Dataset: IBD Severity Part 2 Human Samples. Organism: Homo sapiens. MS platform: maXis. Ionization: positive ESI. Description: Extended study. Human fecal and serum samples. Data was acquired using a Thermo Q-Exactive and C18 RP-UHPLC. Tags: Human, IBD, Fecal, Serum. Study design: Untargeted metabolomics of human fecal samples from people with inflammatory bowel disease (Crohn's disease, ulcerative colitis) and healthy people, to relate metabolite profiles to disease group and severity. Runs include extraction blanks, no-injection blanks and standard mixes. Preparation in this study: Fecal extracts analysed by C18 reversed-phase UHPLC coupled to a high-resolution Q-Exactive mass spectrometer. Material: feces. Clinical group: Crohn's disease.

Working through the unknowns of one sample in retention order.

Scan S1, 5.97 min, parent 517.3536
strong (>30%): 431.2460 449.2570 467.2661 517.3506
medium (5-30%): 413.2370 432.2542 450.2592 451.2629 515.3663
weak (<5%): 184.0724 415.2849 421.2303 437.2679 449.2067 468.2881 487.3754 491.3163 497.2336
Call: Best ion formula, uncertain: C29H50NaO6+. Much of the strong signal is not assigned to this ion.

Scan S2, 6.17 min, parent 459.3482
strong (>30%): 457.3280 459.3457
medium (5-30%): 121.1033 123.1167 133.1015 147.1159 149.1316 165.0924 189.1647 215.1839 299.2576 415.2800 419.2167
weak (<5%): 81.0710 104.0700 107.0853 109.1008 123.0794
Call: Small ions: 149.1316 C11H17+, 133.1015 C10H13+, 123.1167 C9H15+, 109.1008 C8H13+, 107.0853 C8H11+, 104.0700 C4H10NO2+.

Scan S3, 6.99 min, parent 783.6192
strong (>30%): 371.2950 [C25H39O2+]
medium (5-30%): 339.2678 [C24H35O+] 359.2934 [C24H39O2+] 372.2969 389.3052 [C25H41O3+]
weak (<5%): 135.1180 175.1477 221.1510 235.1746 341.2804 360.2993 367.3294 373.2953 387.2892 399.2946 400.2897 413.2283 771.4964
Call: Best ion formula, uncertain: C49H83O7+. Confidence 0.61.

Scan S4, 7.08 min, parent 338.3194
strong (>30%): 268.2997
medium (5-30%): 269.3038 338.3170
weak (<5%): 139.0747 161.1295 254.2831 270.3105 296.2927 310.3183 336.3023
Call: Candidate ion formulas, none certain: C20H40N3O+ (50% of fragment height).

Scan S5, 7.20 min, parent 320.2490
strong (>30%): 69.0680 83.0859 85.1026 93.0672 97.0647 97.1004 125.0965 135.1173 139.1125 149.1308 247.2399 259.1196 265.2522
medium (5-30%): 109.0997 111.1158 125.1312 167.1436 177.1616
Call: Small ions: 97.1004 C7H13+, 97.0647 C6H9O+, 83.0859 C6H11+.

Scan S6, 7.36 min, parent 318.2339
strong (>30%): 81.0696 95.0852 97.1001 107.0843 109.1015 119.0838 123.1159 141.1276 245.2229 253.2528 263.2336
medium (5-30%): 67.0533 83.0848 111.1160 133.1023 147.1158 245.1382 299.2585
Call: Small ions: 111.1160 C8H15+, 109.1015 C8H13+, 95.0852 C7H11+, 83.0848 C6H11+, 81.0696 C6H9+.

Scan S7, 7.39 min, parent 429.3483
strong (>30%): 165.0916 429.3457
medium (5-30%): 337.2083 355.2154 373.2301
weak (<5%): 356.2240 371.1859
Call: Composition C25H46N2NaO2+; not identified further. Another ion of the same compound would help confirm this.

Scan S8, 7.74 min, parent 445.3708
strong (>30%): 165.0910 [C10H13O2+]
medium (5-30%): 136.0750 137.0924 165.0543 [C9H9O3+] 166.0968 203.1041 443.3397
weak (<5%): 369.1958
Call: C29H49O3+; most likely C29H48O3 as [M+H]+. No structure assigned. Class: Prenol lipids. A better scan would help confirm this. Confidence 0.79.
Candidates for C29H48O3 [M+H]+, with the chance of each: Cc1c(C)c2c(c(C)c1O)CCC(C)(CCCC(C)CCCC(C)CCCC(C)C=O)O2 (in silico) 0.07 | Cc1c(C)c2c(c(C)c1O)CC(=O)C(C)(CCCC(C)CCCC(C)CCCC(C)C)O2 0.04 | Cc1c(C)c2c(c(C)c1O)CCC(C)(CCCC(C)CCCC(C)CCCC1(C)CO1)O2 (in silico) 0.03 | none of these 0.86

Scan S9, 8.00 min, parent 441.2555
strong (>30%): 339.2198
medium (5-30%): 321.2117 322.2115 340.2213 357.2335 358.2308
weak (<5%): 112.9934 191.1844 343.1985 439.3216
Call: Candidate ion formulas, none certain: C21H37N4O4S+ (84% of fragment height).

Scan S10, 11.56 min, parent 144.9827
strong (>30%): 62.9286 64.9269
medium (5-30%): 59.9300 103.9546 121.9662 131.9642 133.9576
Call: Likely inorganic or metal-containing ion. Confidence 0.80.
